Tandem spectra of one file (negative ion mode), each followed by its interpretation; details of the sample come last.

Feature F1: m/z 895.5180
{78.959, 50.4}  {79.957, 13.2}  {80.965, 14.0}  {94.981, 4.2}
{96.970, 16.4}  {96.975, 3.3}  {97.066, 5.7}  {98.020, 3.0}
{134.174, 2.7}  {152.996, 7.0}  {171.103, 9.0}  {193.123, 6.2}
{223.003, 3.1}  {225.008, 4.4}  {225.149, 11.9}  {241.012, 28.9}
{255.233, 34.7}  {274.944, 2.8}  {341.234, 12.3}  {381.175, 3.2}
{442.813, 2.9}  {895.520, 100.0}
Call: Low-mass fragments fit 171.103 C9H15O3-, 97.066 C6H9O-. Energy setting: 27.5.

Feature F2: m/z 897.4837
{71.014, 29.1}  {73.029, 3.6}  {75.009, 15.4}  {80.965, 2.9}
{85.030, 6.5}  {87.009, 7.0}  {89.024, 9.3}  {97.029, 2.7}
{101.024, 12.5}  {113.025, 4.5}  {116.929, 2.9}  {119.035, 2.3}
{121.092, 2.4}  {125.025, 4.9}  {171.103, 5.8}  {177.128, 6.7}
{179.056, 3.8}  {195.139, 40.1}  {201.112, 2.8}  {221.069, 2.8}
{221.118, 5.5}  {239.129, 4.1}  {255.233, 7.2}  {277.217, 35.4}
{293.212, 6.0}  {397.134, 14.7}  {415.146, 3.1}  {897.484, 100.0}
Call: Tentative composition C46H73O17-. Energy setting: 27.5.
Assigned peaks: 897.484: C46H73O17- (precursor) | 415.146: C15H27O13- | 293.212: C18H29O3- | 277.217: C18H29O2- | 255.233: C16H31O2- | 239.129: C13H19O4- | 221.118: C13H17O3- | 195.139: C12H19O2- | 179.056: C6H11O6- | 171.103: C9H15O3- | 125.025: C6H5O3- | 119.035: C4H7O4- | 113.025: C5H5O3- | 101.024: C4H5O3- | 97.029: C5H5O2- | 89.024: C3H5O3- | 87.009: C3H3O3- | 85.030: C4H5O2- | 75.009: C2H3O3- | 73.029: C3H5O2- | 71.014: C3H3O2-

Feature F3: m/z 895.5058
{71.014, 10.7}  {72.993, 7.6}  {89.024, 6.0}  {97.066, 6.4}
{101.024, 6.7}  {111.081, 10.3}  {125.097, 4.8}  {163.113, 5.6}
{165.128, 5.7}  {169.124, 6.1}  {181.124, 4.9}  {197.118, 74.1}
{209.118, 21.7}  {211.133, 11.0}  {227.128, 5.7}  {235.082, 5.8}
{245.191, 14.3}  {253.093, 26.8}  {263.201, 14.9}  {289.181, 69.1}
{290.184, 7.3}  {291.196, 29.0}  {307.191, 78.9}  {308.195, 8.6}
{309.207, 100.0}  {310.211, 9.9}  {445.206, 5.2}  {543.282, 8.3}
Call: Low-mass fragments fit 169.124 C10H17O2-, 111.081 C7H11O-, 101.024 C4H5O3-, 97.066 C6H9O-, 89.024 C3H5O3-, 72.993 C2HO3-, 71.014 C3H3O2-. Energy setting: 27.5.

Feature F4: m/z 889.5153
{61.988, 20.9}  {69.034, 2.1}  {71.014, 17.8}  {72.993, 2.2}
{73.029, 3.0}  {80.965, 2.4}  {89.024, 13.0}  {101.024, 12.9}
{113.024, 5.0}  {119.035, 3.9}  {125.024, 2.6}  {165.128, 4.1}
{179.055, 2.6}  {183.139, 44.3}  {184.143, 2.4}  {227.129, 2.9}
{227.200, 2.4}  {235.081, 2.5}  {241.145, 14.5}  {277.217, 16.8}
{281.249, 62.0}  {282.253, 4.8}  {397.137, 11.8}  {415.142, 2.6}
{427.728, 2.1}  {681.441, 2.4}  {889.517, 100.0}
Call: Low-mass fragments fit 119.035 C4H7O4-, 113.024 C5H5O3-, 101.024 C4H5O3-, 89.024 C3H5O3-, 71.014 C3H3O2-. Often a marker: 89.024 (lactate); isomers are possible. Energy setting: 27.5.

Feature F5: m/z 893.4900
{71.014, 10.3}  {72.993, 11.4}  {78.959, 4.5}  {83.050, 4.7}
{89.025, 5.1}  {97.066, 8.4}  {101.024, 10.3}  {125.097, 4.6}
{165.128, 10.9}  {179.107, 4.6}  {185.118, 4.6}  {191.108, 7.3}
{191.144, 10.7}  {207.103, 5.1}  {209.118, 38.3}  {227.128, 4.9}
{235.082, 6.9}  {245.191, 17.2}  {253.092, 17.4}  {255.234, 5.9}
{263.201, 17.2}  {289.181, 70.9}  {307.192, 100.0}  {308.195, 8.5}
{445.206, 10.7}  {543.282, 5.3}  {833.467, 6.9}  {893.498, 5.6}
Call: Low-mass fragments fit 101.024 C4H5O3-, 97.066 C6H9O-, 89.025 C3H5O3-, 72.993 C2HO3-, 71.014 C3H3O2-. Energy setting: 27.5.

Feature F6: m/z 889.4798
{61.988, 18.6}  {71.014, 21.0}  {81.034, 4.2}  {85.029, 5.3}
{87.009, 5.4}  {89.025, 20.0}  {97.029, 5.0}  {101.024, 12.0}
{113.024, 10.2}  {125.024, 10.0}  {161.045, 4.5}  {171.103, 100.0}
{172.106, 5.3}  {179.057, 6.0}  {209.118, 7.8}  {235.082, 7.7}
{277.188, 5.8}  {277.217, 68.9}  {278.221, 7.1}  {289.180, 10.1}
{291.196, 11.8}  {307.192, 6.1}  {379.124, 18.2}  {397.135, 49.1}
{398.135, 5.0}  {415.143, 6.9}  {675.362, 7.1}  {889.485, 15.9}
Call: Tentative composition C44H73O18-. Energy setting: 27.5.
Assigned peaks: 889.485: C44H73O18- (precursor) | 675.362: C33H55O14- | 397.135: C15H25O12- | 379.124: C15H23O11- | 307.192: C18H27O4- | 277.217: C18H29O2- | 235.082: C9H15O7- | 209.118: C12H17O3- | 179.057: C6H11O6- | 171.103: C9H15O3- | 161.045: C6H9O5- | 125.024: C6H5O3- | 113.024: C5H5O3- | 101.024: C4H5O3- | 97.029: C5H5O2- | 89.025: C3H5O3- | 87.009: C3H3O3- | 85.029: C4H5O2- | 81.034: C5H5O- | 71.014: C3H3O2-

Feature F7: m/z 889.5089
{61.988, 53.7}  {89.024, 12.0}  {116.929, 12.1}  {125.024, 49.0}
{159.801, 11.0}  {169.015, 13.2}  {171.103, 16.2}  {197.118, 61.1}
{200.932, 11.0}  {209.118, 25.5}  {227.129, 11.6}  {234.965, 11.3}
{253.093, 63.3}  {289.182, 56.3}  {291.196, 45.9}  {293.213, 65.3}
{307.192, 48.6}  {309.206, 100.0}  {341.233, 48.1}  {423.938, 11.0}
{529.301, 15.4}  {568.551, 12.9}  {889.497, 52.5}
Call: Low-mass fragments fit 171.103 C9H15O3-, 125.024 C6H5O3-, 89.024 C3H5O3-. Energy setting: 27.5.

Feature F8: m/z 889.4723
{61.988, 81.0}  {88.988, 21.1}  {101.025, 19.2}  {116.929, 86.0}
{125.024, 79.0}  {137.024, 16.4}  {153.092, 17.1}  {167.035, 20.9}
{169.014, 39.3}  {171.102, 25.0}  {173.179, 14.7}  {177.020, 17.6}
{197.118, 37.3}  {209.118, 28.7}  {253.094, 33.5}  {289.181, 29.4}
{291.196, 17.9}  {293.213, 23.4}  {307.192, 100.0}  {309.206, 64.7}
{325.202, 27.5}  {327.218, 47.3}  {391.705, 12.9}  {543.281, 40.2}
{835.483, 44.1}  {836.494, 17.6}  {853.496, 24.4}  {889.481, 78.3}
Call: Mass differences fit HCl to 853.496. Low-mass fragments fit 125.024 C6H5O3-, 101.025 C4H5O3-. Energy setting: 27.5.

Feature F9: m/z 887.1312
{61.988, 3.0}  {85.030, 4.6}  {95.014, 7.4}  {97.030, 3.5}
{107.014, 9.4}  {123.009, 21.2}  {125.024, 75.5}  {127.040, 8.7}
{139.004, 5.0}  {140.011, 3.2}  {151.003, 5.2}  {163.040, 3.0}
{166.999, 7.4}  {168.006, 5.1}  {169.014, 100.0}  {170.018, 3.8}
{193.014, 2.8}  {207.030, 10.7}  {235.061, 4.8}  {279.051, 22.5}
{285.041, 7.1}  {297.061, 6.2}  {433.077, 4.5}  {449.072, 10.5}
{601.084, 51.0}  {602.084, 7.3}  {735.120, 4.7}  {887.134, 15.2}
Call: Likely formula C42H32O22 ([M-H]-, ion C42H31O22-). Energy setting: 27.5.
Assigned peaks: 887.134: C42H31O22- (precursor) | 735.120: C35H27O18- | 601.084: C27H21O16- | 449.072: C20H17O12- | 297.061: C13H13O8- | 285.041: C15H9O6- | 279.051: C13H11O7- | 235.061: C12H11O5- | 207.030: C10H7O5- | 169.014: C7H5O5- | 127.040: C6H7O3- | 125.024: C6H5O3- | 95.014: C5H3O2- | 85.030: C4H5O2-

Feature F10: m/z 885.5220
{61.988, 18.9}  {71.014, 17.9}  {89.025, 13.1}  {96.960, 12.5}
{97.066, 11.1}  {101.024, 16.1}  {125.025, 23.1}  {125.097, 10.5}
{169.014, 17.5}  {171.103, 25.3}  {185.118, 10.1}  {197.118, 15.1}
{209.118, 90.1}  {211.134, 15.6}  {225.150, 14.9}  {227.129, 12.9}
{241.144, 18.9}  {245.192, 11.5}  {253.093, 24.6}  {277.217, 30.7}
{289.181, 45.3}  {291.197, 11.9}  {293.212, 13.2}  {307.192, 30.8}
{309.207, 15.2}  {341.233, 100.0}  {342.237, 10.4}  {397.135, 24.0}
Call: Low-mass fragments fit 171.103 C9H15O3-, 125.097 C8H13O-, 125.025 C6H5O3-, 101.024 C4H5O3-, 97.066 C6H9O-, 89.025 C3H5O3-, 71.014 C3H3O2-. Energy setting: 27.5.

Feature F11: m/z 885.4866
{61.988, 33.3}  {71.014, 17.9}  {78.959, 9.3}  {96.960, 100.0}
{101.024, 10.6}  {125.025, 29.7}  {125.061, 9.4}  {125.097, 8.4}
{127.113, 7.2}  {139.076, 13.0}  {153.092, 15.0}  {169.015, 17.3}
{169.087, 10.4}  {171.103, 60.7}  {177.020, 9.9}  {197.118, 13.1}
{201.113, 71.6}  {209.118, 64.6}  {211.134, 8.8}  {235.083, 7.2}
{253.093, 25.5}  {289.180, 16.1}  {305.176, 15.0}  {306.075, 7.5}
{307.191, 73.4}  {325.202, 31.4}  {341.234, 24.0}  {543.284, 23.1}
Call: Low-mass fragments fit 171.103 C9H15O3-, 127.113 C8H15O-, 125.097 C8H13O-, 125.061 C7H9O2-, 125.025 C6H5O3-, 101.024 C4H5O3-, 71.014 C3H3O2-. Energy setting: 27.5.

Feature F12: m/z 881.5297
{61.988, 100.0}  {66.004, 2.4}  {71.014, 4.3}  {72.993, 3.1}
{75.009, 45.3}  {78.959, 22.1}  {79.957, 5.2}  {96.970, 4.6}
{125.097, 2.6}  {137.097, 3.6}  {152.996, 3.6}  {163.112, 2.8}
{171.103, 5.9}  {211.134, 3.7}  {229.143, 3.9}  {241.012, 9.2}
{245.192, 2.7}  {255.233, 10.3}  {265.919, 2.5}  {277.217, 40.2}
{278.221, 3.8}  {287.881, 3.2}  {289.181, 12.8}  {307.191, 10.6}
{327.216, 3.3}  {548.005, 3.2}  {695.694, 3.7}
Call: Low-mass fragments fit 171.103 C9H15O3-, 75.009 C2H3O3-. Energy setting: 27.5.

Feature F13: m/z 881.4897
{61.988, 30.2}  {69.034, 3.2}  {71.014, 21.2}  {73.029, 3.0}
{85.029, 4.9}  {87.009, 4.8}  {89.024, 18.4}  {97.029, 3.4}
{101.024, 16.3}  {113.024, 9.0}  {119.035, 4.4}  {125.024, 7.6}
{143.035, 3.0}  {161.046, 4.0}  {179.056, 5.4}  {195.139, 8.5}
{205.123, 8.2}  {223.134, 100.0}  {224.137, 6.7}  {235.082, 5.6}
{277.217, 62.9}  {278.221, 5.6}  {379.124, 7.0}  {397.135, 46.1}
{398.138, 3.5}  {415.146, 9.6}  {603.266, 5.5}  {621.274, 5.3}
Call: Tentative composition C46H73O16-. Energy setting: 27.5.
Assigned peaks: 603.266: C28H43O14- | 415.146: C15H27O13- | 397.135: C15H25O12- | 379.124: C15H23O11- | 277.217: C18H29O2- | 235.082: C9H15O7- | 223.134: C13H19O3- | 205.123: C13H17O2- | 195.139: C12H19O2- | 179.056: C6H11O6- | 161.046: C6H9O5- | 125.024: C6H5O3- | 119.035: C4H7O4- | 113.024: C5H5O3- | 101.024: C4H5O3- | 89.024: C3H5O3- | 87.009: C3H3O3- | 85.029: C4H5O2- | 71.014: C3H3O2-

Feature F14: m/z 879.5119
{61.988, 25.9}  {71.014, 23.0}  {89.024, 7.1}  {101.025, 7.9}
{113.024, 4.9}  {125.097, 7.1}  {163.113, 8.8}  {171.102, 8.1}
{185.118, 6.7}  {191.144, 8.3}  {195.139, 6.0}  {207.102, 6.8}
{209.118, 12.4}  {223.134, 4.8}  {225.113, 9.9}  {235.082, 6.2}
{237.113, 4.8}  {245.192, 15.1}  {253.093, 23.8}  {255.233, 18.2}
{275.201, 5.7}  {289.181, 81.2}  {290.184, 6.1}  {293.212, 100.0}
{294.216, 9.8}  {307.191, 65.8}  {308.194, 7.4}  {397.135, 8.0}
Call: Low-mass fragments fit 163.113 C11H15O-, 125.097 C8H13O-, 101.025 C4H5O3-, 89.024 C3H5O3-, 71.014 C3H3O2-. Energy setting: 27.5.

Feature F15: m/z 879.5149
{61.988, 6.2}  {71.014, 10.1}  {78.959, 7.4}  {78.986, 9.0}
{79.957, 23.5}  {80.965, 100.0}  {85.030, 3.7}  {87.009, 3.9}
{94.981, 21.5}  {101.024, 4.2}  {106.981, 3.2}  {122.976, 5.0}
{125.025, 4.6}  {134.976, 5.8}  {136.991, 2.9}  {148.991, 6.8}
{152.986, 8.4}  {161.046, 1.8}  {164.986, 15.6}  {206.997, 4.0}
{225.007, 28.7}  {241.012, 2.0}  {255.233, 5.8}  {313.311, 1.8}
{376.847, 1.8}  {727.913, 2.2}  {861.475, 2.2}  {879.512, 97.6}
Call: Tentative composition C44H79O15S-. Energy setting: 27.5.
Assigned peaks: 879.512: C44H79O15S- (precursor) | 255.233: C16H31O2- | 225.007: C6H9O7S- | 206.997: C6H7O6S- | 164.986: C4H5O5S- | 152.986: C3H5O5S- | 148.991: C4H5O4S- | 134.976: C3H3O4S- | 125.025: C6H5O3- | 122.976: C2H3O4S- | 101.024: C4H5O3- | 94.981: CH3O3S- | 80.965: HO3S- | 78.986: CH3O2S- | 71.014: C3H3O2-

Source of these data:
Source given for the study: Calliandra haematocephala
Acquired on: Q Exactive
Dataset: Reference metabolome of Calliandra haematocephala, several tissues, redundant spectra removed
